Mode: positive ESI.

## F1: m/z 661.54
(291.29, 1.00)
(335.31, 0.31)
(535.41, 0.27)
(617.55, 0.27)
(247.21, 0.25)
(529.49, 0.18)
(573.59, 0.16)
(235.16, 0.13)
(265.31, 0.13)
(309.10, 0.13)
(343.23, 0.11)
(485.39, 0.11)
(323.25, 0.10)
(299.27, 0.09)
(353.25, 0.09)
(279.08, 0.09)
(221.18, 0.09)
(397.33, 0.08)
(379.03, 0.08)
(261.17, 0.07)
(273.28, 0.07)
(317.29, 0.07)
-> Best ion formula, uncertain: C39H74NaO6+. The call may need more than this one scan. RT = 1023 s

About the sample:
Organism: Celastrus orbiculatus
Mass spectrometer: Thermo LTQ
Project: 20200424 Celastrace orbiculatus CBNU
Tags: Dihydroagarofuran
